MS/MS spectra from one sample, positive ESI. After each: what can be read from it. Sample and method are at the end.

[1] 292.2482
158.9741|42, 183.1740|400 <C12H23O+ (C3H11NO3 lost)>, 188.9863|65, 201.1825|53
234.0173|65, 250.1886|41, 257.2098|999 <C15H29O3+ (H2O + NH3 lost)>, 275.2222|238 <C15H31O4+ (NH3 lost)>
Annotation?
Likely the lipid MG 12:0 (C15H30O4, [M+NH4]+). Estimated probability 0.78. tR 20.6 min.

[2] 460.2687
119.0845|999 <C9H11+>, 133.0633|57 <C9H9O+>, 135.0818|459 <C9H11O+>, 147.0628|155
281.1367|296 <C15H21O5+ (C11H17NO lost)>, 281.1565|41, 295.1382|57, 415.2091|954 <C24H31O6+ (C2H7N lost)>
415.2385|97
Identity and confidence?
Ion formula probably C26H38NO6+. Estimated probability 0.59. tR 20.4 min.

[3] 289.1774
201.0878|999 <C11H14NaO2+ (C5H12O lost)>, 259.1288|118 <C14H20NaO3+ (C2H6 lost)>
Which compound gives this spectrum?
Ion formula probably C16H26NaO3+. Another ion of the same compound would help confirm this. Estimated probability 0.71. tR 20.8 min.

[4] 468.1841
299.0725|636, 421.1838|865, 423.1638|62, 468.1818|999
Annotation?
Unknown. tR 20.7 min.

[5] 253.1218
105.0337|37 <C7H5O+ (C10H12O lost)>, 161.0586|120 <C10H9O2+ (C7H8 lost)>, 171.1205|36, 173.1285|28
175.0748|84 <C11H11O2+ (C6H6 lost)>, 183.0623|31, 197.1200|182, 207.1148|40 <C16H15+ (CH2O2 lost)>
211.1516|28, 217.1916|56, 235.1119|223 <C17H15O+ (H2O lost)>, 235.1516|27
235.2053|72, 253.1231|999 <C17H17O2+ precursor>
What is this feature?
Ion formula probably C17H17O2+. Estimated probability 0.84. tR 20.8 min.

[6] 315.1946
145.0663|12 <C10H9O+ (C10H18O2 lost)>, 149.0582|138 <C9H9O2+ (C11H18O lost)>, 187.1115|237 <C13H15O+ (C7H12O2 lost)>, 199.1123|16 <C14H15O+ (C6H12O2 lost)>
213.1300|12, 227.1400|17, 227.1650|20 <C13H23O3+ (C7H4 lost)>, 251.1719|16
269.1891|54 <C19H25O+ (CH2O2 lost)>, 279.2368|20, 297.1919|15, 315.1940|999 <C20H27O3+ precursor>
What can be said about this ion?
[M+H]+ of C20H26O3; best candidate, uncertain: CC(C)c1ccc2c(c1)C(=O)CC1C(C)(C(=O)O)CCCC21C. Estimated probability 0.66. tR 20.8 min.
Ranked candidates for C20H26O3 [M+H]+: CC(C)c1ccc2c(c1)C(=O)CC1C(C)(C(=O)O)CCCC21C, p=0.66; CC(C)c1ccc2c(c1)CC(=O)C1C(C)(C(=O)O)CCCC21C, p=0.05; CC(C)c1ccc2c(c1)C(=O)CC1(C)C(C(=O)O)CCCC21C, p=0.04; CC(C)c1ccc2c(c1)C(=O)CC1C(C)(OC=O)CCCC21C, p=0.03; something else, p=0.22

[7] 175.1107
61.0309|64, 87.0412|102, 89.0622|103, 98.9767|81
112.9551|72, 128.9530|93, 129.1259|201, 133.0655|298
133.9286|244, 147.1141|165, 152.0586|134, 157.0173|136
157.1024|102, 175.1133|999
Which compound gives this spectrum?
Ion formula probably C12H15O+. Another ion of the same compound would help confirm this. tR 20.8 min.

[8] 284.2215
161.0961|162, 176.1160|77, 177.1259|104, 249.1838|999 <C16H25O2+ (H2O + NH3 lost)>
Which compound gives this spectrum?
C16H30NO3+; most likely C16H26O3 as [M+NH4]+. No structure assigned. Estimated probability 0.82. tR 20.8 min.

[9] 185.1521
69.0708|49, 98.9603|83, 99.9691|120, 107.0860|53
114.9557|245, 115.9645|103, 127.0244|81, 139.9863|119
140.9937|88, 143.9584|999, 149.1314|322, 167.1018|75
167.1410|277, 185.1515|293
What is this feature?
Neutral losses: H2O to 167.1410, 2 H2O to 149.1314. tR 20.4 min.

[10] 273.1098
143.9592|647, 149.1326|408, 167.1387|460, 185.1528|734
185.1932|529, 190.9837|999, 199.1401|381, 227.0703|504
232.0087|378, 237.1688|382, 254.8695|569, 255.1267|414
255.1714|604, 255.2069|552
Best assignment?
Small ions: 149.1326 C11H17+. tR 20.7 min.

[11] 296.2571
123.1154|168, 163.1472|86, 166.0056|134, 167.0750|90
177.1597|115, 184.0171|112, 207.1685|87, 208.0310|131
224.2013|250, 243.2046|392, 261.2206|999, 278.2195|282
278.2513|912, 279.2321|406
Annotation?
C18H34NO2+; most likely C18H33NO2 as [M+H]+. No structure assigned. tR 20.6 min.

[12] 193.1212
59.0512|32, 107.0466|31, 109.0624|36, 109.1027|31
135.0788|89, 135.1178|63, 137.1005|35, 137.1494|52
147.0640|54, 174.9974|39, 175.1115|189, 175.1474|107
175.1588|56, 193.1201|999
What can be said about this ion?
Neutral losses: H2O to 175.1115. Small ions: 109.1027 C8H13+. tR 20.9 min.

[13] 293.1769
181.0504|93 <C9H9O4+ (C8H16 lost)>, 209.1145|140, 217.1384|45, 219.1553|50
235.1699|45 <C15H23O2+ (C2H2O2 lost)>, 237.1112|999 <C13H17O4+ (C4H8 lost)>, 257.1929|59, 275.1625|63 <C17H23O3+ (H2O lost)>
275.2014|174
What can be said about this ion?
C17H25O4+; most likely C17H24O4 as [M+H]+. No structure assigned. A better scan would help confirm this. Estimated probability 0.74. tR 20.7 min.

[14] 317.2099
253.1963|999 <C19H25+ (CH2O2 + H2O lost)>, 271.2040|674 <C19H27O+ (CH2O2 lost)>, 299.2038|135, 317.2075|246 <C20H29O3+ precursor>
Identity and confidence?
C20H29O3+; most likely C20H28O3 as [M+H]+. No structure assigned. Estimated probability 0.80. tR 20.8 min.

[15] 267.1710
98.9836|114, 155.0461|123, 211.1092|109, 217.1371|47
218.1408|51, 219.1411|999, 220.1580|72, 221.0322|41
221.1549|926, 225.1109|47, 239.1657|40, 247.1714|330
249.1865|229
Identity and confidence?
Composition C12H28O4P+; not identified further. Much of the strong signal is not assigned to this ion. tR 20.8 min.

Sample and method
Instrument: TripleTOF 5600
Material: culture medium
Method: TripleTOF 5600+ positive, Phenyl-Hexyl nanoLC
Run type: medium control
Treatment: 5.13 M NaCl
Project: Untargeted Metabolomics of cell-free extracts from Aspergillus sydowii grown under low- and high-salt conditions
Accession: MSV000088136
